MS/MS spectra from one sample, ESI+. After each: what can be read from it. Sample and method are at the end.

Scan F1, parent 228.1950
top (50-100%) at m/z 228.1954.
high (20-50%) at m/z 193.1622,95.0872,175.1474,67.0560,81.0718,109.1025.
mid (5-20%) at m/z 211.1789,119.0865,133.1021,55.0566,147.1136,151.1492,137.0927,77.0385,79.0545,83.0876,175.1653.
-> Composition C13H26NO2+; not identified further. Retention time: 36 s.

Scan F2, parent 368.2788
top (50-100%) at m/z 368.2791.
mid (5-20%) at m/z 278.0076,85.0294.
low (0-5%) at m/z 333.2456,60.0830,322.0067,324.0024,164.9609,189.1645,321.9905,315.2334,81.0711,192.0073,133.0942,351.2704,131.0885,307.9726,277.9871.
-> Ion formula probably C21H38NO4+. Retention time: 38 s.

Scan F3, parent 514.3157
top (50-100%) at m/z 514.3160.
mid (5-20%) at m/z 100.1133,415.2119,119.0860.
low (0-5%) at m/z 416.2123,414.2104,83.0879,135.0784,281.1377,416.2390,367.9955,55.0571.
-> Small ions: 119.0860 C9H11+, 100.1133 C6H14N+. Retention time: 45 s.

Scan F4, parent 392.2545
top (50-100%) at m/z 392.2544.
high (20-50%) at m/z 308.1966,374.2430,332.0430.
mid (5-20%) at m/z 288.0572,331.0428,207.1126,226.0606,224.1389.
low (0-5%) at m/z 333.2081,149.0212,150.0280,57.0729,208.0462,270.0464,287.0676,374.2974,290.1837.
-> Likely formula C21H33N3O4 ([M+H]+, ion C21H34N3O4+). A better scan would help confirm this. Confidence 0.70. Retention time: 49 s.
Candidates for C21H33N3O4 [M+H]+, with the chance of each: CC(C)(C)C(=O)Nc1cc(NC(=O)C(C)(C)C)c(O)c(NC(=O)C(C)(C)C)c1 (in silico) (12%) | other (88%)
Fragment ions: 207.1126: C11H15N2O2+ | 224.1389: C11H18N3O2+ | 308.1966: C16H26N3O3+ (C5H8O lost) | 333.2081: C20H29O4+ (CH5N3 lost) | 374.2430: C21H32N3O3+ (H2O lost) | 392.2544: C21H34N3O4+ (precursor)

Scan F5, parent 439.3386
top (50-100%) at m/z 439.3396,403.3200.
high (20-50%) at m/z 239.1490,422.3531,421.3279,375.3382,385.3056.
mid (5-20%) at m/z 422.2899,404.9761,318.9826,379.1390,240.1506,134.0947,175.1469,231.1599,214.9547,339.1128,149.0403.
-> Ion formula probably C26H47O5+. A better scan would help confirm this. Retention time: 50 s.

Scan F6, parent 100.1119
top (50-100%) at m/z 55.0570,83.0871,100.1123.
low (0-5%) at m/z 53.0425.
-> Composition C6H14N+; not identified further. Retention time: 51 s.

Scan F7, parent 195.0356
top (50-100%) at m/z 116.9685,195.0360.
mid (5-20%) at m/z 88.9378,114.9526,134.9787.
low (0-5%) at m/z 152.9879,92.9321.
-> Likely inorganic or metal-containing ion. Confidence 0.80. Retention time: 51 s.

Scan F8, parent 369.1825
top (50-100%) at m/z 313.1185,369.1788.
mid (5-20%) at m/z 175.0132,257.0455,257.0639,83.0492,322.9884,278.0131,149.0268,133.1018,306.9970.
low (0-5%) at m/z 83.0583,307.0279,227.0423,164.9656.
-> Ion formula probably C21H25N2O4+. Confidence 0.72. Retention time: 52 s.
Fragment ions: 83.0492: C5H7O+ | 133.1018: C10H13+ | 313.1185: C17H17N2O4+ (C4H8 lost) | 369.1788: C21H25N2O4+ (precursor)

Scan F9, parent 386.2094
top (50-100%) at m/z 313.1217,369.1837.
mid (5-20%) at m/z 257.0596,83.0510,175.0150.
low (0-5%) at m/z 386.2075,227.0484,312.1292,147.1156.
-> Ion formula probably C19H33NO5P+. Confidence 0.57. Retention time: 52 s.
Fragment ions: 175.0150: C6H8O4P+ | 227.0484: C10H12O4P+ | 257.0596: C11H14O5P+ | 313.1217: C15H22O5P+ (C4H11N lost) | 369.1837: C19H30O5P+ (NH3 lost) | 386.2075: C19H33NO5P+ (precursor)

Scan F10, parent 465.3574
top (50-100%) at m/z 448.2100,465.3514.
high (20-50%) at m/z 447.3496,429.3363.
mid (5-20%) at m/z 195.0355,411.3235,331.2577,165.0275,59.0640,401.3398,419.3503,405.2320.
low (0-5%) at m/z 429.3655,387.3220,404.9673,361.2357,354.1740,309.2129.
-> Precursor loses H2O to 447.3496, 2 H2O to 429.3363. Retention time: 53 s.

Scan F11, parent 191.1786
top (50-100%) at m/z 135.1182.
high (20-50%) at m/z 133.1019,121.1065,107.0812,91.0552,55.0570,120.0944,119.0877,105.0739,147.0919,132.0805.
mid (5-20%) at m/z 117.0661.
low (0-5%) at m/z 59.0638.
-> Composition C14H23+; not identified further. A better scan would help confirm this. Retention time: 54 s.

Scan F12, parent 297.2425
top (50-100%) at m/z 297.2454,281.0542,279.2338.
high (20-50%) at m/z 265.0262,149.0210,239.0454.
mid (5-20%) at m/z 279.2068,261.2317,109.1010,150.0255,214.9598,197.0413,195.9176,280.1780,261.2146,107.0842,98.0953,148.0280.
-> Ion formula probably C18H33O3+. Much of the strong signal is not assigned to this ion. Retention time: 54 s.

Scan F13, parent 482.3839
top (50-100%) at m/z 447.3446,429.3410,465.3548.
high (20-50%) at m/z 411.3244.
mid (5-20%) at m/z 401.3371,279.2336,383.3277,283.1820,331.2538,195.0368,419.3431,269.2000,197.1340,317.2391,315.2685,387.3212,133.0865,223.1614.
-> Ion formula probably C28H52NO5+. This ion alone may not settle the call. Retention time: 55 s.

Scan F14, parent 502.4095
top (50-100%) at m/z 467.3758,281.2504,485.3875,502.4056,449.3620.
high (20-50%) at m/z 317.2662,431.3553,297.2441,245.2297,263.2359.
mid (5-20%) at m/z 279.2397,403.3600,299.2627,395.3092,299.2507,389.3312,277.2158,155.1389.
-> Precursor loses NH3 to 485.3875, H2O + NH3 to 467.3758. Retention time: 55 s.

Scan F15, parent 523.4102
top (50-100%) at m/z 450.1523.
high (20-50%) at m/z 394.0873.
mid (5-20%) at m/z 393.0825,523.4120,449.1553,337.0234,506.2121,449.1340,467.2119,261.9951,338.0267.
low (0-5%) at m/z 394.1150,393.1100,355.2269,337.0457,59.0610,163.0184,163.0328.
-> Ion formula probably C30H55N2O5+. This ion alone may not settle the call. Much of the strong signal is not assigned to this ion. Retention time: 55 s.

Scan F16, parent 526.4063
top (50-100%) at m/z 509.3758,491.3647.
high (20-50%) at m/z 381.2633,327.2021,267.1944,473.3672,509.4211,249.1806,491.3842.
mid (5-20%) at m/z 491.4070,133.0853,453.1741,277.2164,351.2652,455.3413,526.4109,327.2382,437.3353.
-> Ion formula probably C30H56NO6+. This ion alone may not settle the call. Retention time: 56 s.

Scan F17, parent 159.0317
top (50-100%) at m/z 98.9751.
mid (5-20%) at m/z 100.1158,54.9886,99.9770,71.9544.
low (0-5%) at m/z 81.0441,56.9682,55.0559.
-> Likely inorganic or metal-containing ion. Confidence 0.80. Retention time: 56 s.

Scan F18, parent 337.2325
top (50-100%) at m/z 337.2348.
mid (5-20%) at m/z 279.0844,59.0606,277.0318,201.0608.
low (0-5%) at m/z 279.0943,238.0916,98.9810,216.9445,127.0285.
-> Ion formula probably C18H34NaO4+. This ion alone may not settle the call. Retention time: 56 s.

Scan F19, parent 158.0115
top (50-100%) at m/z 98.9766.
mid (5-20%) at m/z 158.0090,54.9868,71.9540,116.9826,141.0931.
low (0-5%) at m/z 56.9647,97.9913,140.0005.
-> Likely inorganic or metal-containing ion. Confidence 0.80. Retention time: 59 s.

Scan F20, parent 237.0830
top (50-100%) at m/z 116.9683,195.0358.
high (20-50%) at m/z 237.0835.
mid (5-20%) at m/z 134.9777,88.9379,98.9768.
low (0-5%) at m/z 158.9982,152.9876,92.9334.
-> Reads as calcium adduct ion (CaC8H21O3S+). Confidence 0.93. Retention time: 59 s.

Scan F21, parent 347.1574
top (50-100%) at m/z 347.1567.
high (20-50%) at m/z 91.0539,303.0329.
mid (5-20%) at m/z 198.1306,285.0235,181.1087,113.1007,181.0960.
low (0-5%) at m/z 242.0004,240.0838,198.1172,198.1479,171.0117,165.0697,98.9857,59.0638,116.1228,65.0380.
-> Composition C22H23N2S+; not identified further. A better scan would help confirm this. Retention time: 59 s.

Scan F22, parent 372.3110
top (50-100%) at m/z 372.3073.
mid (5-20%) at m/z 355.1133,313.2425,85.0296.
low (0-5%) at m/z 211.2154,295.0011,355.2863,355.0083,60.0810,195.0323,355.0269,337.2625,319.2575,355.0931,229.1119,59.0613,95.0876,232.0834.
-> Precursor loses NH3 to 355.2863. Small ions: 85.0296 C4H5O2+, 60.0810 C3H10N+, 59.0613 C2H7N2+. Often a marker: 85.0296 (the acylcarnitine marker); isomers are possible. Retention time: 60 s.

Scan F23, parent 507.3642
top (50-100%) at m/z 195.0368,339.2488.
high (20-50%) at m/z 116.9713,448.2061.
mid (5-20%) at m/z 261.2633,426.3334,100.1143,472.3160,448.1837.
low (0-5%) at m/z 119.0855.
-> Ion formula probably C30H51O6+. A better scan would help confirm this. Retention time: 61 s.

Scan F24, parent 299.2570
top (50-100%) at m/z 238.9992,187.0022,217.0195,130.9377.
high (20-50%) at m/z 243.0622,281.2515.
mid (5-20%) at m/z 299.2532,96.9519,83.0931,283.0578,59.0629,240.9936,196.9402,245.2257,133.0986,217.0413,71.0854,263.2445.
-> Ion formula probably C18H35O3+. Much of the strong signal is not assigned to this ion. Retention time: 61 s.

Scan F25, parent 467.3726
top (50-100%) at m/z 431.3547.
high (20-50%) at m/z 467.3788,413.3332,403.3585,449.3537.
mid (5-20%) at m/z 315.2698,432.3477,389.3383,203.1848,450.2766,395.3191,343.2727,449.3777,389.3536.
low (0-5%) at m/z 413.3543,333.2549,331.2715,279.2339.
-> Ion formula probably C28H51O5+. A better scan would help confirm this. Confidence 0.78. Retention time: 62 s.
Candidates for C28H50O5 [M+H]+, with the chance of each: CC(C)C(C)CCC(C)C1CC(O)C2C3C(O)C(O)C4(O)CC(O)CCC4(C)C3CCC12C (11%) | CC(CCC(C)C(C)(O)CO)C1CCC2C3CC(O)C4(O)CC(O)CCC4(C)C3CCC12C (5%) | CC(C)C(C)CCC(C)C1CC(O)C2C3CC(O)C4(O)CC(O)CCC4(C)C3C(O)CC12C (4%) | other (80%)
Fragment ions: 395.3191: C24H43O4+ (C4H8O lost) | 403.3585: C27H47O2+ (CH2O2 + H2O lost) | 431.3547: C28H47O3+ (2 H2O lost) | 467.3788: C28H51O5+ (precursor)

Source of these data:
Species: Homo sapiens
Material: fasted plasma
Clinical group: healthy control
Method: positive mode QTOF
Dataset: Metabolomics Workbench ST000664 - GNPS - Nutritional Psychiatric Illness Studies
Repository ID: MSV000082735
